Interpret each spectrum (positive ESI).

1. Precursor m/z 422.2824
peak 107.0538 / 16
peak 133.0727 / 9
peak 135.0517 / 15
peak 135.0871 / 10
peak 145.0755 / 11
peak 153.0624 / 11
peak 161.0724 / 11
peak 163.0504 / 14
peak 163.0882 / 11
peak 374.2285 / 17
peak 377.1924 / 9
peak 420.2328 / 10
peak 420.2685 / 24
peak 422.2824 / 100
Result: No formula scored well. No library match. RT 0.5 min.

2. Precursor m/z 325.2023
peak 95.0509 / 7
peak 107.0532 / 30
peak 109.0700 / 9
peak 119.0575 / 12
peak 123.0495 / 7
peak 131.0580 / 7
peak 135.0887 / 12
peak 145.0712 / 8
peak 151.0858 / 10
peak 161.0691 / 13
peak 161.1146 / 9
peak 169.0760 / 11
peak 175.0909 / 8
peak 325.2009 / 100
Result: No formula scored well. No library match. RT 1.4 min.

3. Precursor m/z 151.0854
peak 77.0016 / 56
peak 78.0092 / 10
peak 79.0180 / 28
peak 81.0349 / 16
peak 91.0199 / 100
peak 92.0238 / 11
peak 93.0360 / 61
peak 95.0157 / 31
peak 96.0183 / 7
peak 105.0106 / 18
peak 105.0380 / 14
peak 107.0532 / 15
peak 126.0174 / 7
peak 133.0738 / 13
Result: Small ions: 79.0180 C5H3O+. No formula scored well. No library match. RT 5.6 min.

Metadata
Source: Sarcophyton glaucum
Mass spectrometer: maXis
Preparation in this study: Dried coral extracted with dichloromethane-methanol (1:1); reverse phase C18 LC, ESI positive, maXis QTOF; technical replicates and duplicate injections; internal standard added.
Method: C18 reverse phase, ESI positive, maXis
Strain: S. glaucum clade D
Latitude and longitude as deposited: 7.83 N, 134.52 E
Extract: dichloromethane-methanol (1:1)
Material: soft coral crude extract
Data set: Sarcophyton coral samples from Palau
Accession: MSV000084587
